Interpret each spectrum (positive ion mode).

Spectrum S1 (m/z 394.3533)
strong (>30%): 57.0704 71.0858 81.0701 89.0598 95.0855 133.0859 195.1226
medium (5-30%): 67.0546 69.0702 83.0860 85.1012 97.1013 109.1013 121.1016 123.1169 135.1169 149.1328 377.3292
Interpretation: [M+NH4]+ of C21H44O5; a weak lead is 2-[2-[2-(2-tridecoxyethoxy)ethoxy]ethoxy]ethanol, CCCCCCCCCCCCCOCCOCCOCCOCCO or something close to it. Likely class: Organooxygen compounds. A better scan would help confirm this. Confidence 0.58. RT = 5.2 min.
Fragment ions: 195.1226 C8H19O5+; 149.1328 C11H17+; 135.1169 C10H15+; 123.1169 C9H15+; 121.1016 C9H13+; 109.1013 C8H13+; 97.1013 C7H13+; 95.0855 C7H11+; 85.1012 C6H13+; 83.0860 C6H11+; 81.0701 C6H9+; 71.0858 C5H11+; 69.0702 C5H9+; 67.0546 C5H7+; 57.0704 C4H9+
Ranked candidates for C21H44O5 [M+NH4]+: 2-[2-[2-(2-tridecoxyethoxy)ethoxy]ethoxy]ethanol, CCCCCCCCCCCCCOCCOCCOCCOCCO, p=0.58; other, p=0.42

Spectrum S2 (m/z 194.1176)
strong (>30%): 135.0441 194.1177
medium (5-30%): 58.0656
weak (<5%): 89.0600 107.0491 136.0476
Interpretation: C11H16NO2+; most likely C11H16NO2 as [M]+. No structure assigned. Confidence 0.88. RT = 4.6 min.
Fragment ions: 194.1177 precursor; 135.0441 C8H7O2+ (loss of C3H9N); 107.0491 C7H7O+ (loss of C4H9NO); 58.0656 C3H8N+
Ranked candidates for C11H16NO2 [M]+: (4-carboxyphenyl)methyl-trimethylazanium, C[N+](C)(C)Cc1ccc(C(=O)O)cc1, p=0.57; (3-carboxyphenyl)methyl-trimethylazanium, C[N+](C)(C)Cc1cccc(C(=O)O)c1, p=0.06; other, p=0.37

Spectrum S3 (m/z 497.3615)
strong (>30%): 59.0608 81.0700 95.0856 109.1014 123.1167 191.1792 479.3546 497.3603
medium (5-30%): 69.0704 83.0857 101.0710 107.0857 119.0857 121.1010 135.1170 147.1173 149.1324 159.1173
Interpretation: Tentative composition C30H50NaO4+. Another ion of the same compound would help confirm this. Confidence 0.84. RT = 5.2 min.
Fragment ions: 497.3603 precursor; 191.1792 C14H23+; 159.1173 C12H15+; 149.1324 C11H17+; 147.1173 C11H15+; 135.1170 C10H15+; 123.1167 C9H15+; 121.1010 C9H13+; 119.0857 C9H11+; 109.1014 C8H13+; 107.0857 C8H11+; 95.0856 C7H11+; 83.0857 C6H11+; 81.0700 C6H9+; 69.0704 C5H9+

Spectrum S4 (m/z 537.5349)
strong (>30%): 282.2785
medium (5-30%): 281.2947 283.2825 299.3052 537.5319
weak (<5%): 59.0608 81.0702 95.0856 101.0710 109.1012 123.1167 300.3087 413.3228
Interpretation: [M+H]+ of C34H68N2O2; a weak lead is N-[2-(hexadecanoylamino)ethyl]hexadecanamide, CCCCCCCCCCCCCCCC(=O)NCCNC(=O)CCCCCCCCCCCCCCC or something close to it. Likely class: Fatty Acyls. Confidence 0.68. RT = 5.2 min.
Fragment ions: 537.5319 precursor; 299.3052 C18H39N2O+; 282.2785 C18H36NO+; 281.2947 C18H37N2+
Ranked candidates for C34H68N2O2 [M+H]+: N-[2-(hexadecanoylamino)ethyl]hexadecanamide, CCCCCCCCCCCCCCCC(=O)NCCNC(=O)CCCCCCCCCCCCCCC, p=0.68; other, p=0.32

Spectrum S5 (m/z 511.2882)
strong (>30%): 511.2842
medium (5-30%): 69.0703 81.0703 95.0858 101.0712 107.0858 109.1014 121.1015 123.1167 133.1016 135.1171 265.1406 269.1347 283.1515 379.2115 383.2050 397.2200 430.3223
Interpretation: Small ions: 135.1171 C10H15+, 133.1016 C10H13+, 123.1167 C9H15+, 121.1015 C9H13+, 109.1014 C8H13+, 107.0858 C8H11+, 101.0712 C4H9N2O+, 95.0858 C7H11+, 81.0703 C6H9+, 69.0703 C5H9+. Tentative formulas, best first: C25H44NaO9+ (90% of fragment height); C22H43N2O11+ (95% of fragment height). RT = 4.6 min

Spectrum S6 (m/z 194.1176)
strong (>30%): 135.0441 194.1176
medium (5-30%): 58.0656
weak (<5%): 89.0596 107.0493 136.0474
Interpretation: C11H16NO2+; most likely C11H16NO2 as [M]+. No structure assigned. Confidence 0.88. RT = 4.8 min.
Fragment ions: 194.1176 precursor; 135.0441 C8H7O2+ (loss of C3H9N); 107.0493 C7H7O+ (loss of C4H9NO); 58.0656 C3H8N+
Ranked candidates for C11H16NO2 [M]+: (4-carboxyphenyl)methyl-trimethylazanium, C[N+](C)(C)Cc1ccc(C(=O)O)cc1, p=0.57; (3-carboxyphenyl)methyl-trimethylazanium, C[N+](C)(C)Cc1cccc(C(=O)O)c1, p=0.06; other, p=0.37

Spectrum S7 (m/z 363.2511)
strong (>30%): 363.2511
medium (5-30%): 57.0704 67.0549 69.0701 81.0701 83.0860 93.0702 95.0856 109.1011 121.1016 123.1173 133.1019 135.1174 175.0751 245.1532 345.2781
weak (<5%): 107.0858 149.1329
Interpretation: C22H35O4+; most likely C22H34O4 as [M+H]+. No structure assigned. A better scan would help confirm this. Confidence 0.74. RT = 4.8 min.
Fragment ions: 363.2511 precursor; 245.1532 C16H21O2+; 175.0751 C11H11O2+; 149.1329 C11H17+; 135.1174 C10H15+; 133.1019 C10H13+; 123.1173 C9H15+; 121.1016 C9H13+; 109.1011 C8H13+; 107.0858 C8H11+; 95.0856 C7H11+; 93.0702 C7H9+; 83.0860 C6H11+; 81.0701 C6H9+; 69.0701 C5H9+; 67.0549 C5H7+; 57.0704 C4H9+
Ranked candidates for C22H34O4 [M+H]+: 3-Acetoxy-8(17),13E-labdadien-15-oic acid, C=C1CCC2C(C)(C)C(OC(C)=O)CCC2(C)C1CCC(C)=CC(=O)O, p=0.06; Annoglabasin B, CC(=O)OCC1(C)CCCC2(C)C1CCC13CC(CCC12)C(C(=O)O)C3, p=0.06; other, p=0.88

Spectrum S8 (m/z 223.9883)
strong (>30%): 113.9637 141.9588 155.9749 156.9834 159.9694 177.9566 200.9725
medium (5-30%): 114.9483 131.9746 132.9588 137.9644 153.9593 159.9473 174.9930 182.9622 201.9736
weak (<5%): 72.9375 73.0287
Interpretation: Reads as inorganic or metal-containing ion. Confidence 0.80. RT = 5.2 min

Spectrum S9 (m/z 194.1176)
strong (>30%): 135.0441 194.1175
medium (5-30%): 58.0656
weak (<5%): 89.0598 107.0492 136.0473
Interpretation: C11H16NO2+; most likely C11H16NO2 as [M]+. No structure assigned. Confidence 0.88. RT = 5.2 min.
Fragment ions: 194.1175 precursor; 135.0441 C8H7O2+ (loss of C3H9N); 107.0492 C7H7O+ (loss of C4H9NO); 58.0656 C3H8N+
Ranked candidates for C11H16NO2 [M]+: (4-carboxyphenyl)methyl-trimethylazanium, C[N+](C)(C)Cc1ccc(C(=O)O)cc1, p=0.57; (3-carboxyphenyl)methyl-trimethylazanium, C[N+](C)(C)Cc1cccc(C(=O)O)c1, p=0.06; other, p=0.37

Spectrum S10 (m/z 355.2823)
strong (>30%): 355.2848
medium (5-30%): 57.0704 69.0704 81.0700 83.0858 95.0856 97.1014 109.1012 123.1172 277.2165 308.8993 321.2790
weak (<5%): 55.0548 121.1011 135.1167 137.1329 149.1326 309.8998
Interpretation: Tentative composition C21H39O4+. Another ion of the same compound would help confirm this. Confidence 0.73. RT = 5.2 min.
Fragment ions: 355.2848 precursor; 277.2165 C18H29O2+ (loss of C3H10O2); 149.1326 C11H17+; 137.1329 C10H17+; 135.1167 C10H15+; 123.1172 C9H15+; 121.1011 C9H13+; 109.1012 C8H13+; 97.1014 C7H13+; 95.0856 C7H11+; 83.0858 C6H11+; 81.0700 C6H9+; 69.0704 C5H9+; 57.0704 C4H9+; 55.0548 C4H7+

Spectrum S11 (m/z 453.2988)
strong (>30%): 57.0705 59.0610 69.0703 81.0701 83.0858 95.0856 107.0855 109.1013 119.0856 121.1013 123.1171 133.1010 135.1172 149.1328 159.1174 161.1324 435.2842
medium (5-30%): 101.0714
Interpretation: Tentative composition C29H41O4+. A better scan would help confirm this. Confidence 0.78. RT = 4.8 min.
Fragment ions: 161.1324 C12H17+; 159.1174 C12H15+; 149.1328 C11H17+; 135.1172 C10H15+; 133.1010 C10H13+; 123.1171 C9H15+; 121.1013 C9H13+; 119.0856 C9H11+; 109.1013 C8H13+; 107.0855 C8H11+; 95.0856 C7H11+; 83.0858 C6H11+; 81.0701 C6H9+; 69.0703 C5H9+; 57.0705 C4H9+
Ranked candidates for C29H40O4 [M+H]+: CC1=C(O)C(O)C=C2C1=CC=C1C2(C)CCC2(C)C3CC(C)(C(=O)O)CCC3(C)CCC12C, p=0.17; other, p=0.83

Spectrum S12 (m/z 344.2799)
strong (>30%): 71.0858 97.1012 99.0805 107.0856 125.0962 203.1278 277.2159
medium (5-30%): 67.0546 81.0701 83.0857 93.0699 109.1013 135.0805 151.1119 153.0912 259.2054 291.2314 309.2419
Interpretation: C19H38NO4+; most likely C19H34O4 as [M+NH4]+. No structure assigned. Likely class: Fatty Acyls. Confidence 0.90. RT = 4.3 min.
Fragment ions: 309.2419 C19H33O3+ (loss of H2O + NH3); 291.2314 C19H31O2+ (loss of 2 H2O + NH3); 277.2159 C18H29O2+ (loss of CH9NO2); 259.2054 C18H27O+ (loss of CH11NO3); 203.1278 C10H19O4+; 153.0912 C9H13O2+; 151.1119 C10H15O+; 135.0805 C9H11O+; 125.0962 C8H13O+; 109.1013 C8H13+; 107.0856 C8H11+; 99.0805 C6H11O+; 97.1012 C7H13+; 93.0699 C7H9+; 83.0857 C6H11+; 81.0701 C6H9+; 71.0858 C5H11+; 67.0546 C5H7+

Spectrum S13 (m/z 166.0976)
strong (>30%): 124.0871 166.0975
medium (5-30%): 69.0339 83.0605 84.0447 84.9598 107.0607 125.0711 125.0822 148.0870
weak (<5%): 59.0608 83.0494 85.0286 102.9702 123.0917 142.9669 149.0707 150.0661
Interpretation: C8H12N3O+; most likely C8H11N3O as [M+H]+. No structure assigned. Confidence 0.86. RT = 5.0 min.
Fragment ions: 166.0975 precursor; 148.0870 C8H10N3+ (loss of H2O); 125.0711 C6H9N2O+ (loss of C2H3N); 124.0871 C6H10N3+ (loss of C2H2O); 107.0607 C6H7N2+ (loss of C2H5NO); 84.0447 C4H6NO+ (loss of C4H6N2); 83.0605 C4H7N2+ (loss of C4H5NO); 69.0339 C4H5O+ (loss of C4H7N3)
Ranked candidates for C8H11N3O [M+H]+: N-(2,5-dimethylpyrimidin-4-yl)acetamide, CC(=O)Nc1nc(C)ncc1C (in silico), p=0.09; CC(=O)Nc1cnc(C)nc1C (in silico), p=0.04; CC(=O)Nc1nc(C)cnc1C (in silico), p=0.04; other, p=0.83

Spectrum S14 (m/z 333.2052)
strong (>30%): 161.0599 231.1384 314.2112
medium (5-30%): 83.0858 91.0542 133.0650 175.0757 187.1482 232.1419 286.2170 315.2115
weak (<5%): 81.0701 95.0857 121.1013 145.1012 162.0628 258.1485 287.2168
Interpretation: C20H29O4+; most likely C20H28O4 as [M+H]+. No structure assigned. A better scan would help confirm this. Confidence 0.88. RT = 4.5 min.
Fragment ions: 231.1384 C15H19O2+; 187.1482 C14H19+; 175.0757 C11H11O2+; 161.0599 C10H9O2+; 133.0650 C9H9O+; 95.0857 C7H11+; 91.0542 C7H7+; 83.0858 C6H11+; 81.0701 C6H9+

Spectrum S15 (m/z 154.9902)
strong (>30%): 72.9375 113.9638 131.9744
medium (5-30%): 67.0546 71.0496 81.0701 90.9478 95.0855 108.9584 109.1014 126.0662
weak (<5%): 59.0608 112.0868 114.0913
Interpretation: Reads as inorganic or metal-containing ion. Confidence 0.80. RT = 4.5 min

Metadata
Source given for the study: environmental samples
MS platform: Q Exactive
Preparation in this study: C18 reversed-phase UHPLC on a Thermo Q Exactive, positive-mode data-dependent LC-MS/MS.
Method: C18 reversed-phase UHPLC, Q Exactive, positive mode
Dataset: EMP 500 Metabolomics
Keywords: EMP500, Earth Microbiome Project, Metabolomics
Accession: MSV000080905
